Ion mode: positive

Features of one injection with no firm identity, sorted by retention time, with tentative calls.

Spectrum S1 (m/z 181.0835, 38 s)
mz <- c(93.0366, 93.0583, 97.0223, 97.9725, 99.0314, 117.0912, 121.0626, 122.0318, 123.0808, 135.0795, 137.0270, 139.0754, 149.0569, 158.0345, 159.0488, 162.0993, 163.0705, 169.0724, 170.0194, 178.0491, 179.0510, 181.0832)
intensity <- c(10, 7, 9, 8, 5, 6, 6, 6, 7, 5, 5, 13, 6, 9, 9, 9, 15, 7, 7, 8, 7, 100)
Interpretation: Ion formula C8H14NaO3+; adduct and structure open. This ion alone may not settle the call.

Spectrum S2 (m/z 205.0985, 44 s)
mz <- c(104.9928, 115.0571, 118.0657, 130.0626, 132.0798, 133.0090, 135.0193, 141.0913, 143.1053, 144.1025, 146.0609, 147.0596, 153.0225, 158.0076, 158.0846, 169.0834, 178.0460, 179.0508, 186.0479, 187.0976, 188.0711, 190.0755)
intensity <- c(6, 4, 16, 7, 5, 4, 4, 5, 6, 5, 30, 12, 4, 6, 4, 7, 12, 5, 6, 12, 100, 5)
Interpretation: Mass differences fit NH3 to 188.0711. Low-mass fragments fit 141.0913 C8H13O2+, 118.0657 C8H8N+. No confident formula. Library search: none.

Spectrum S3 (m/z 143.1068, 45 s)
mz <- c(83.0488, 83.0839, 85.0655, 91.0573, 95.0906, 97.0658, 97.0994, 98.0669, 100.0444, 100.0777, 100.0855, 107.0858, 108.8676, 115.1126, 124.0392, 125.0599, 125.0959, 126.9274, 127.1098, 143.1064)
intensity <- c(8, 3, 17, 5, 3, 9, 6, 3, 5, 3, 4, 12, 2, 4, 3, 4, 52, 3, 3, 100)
ion <- c("C5H7O+ (C3H8O lost)", NA, "C5H9O+ (C3H6O lost)", NA, NA, "C6H9O+ (C2H6O lost)", NA, NA, NA, NA, NA, "C8H11+ (2 H2O lost)", NA, "C7H15O+ (CO lost)", NA, NA, "C8H13O+ (H2O lost)", NA, NA, "C8H15O2+ precursor")
Interpretation: Ion C8H15O2+, likely [M+H]+ of C8H14O2; structure open. This scan alone may not settle the call. Estimated probability 0.83.
Candidates for C8H14O2 [M+H]+, with the chance of each: 22% CCCC1CCCC(=O)O1 | 10% gamma-Octanolactone, CCCCC1CCC(=O)O1 | 3% 3,4-diethyloxolan-2-one, CCC1COC(=O)C1CC | 65% not listed
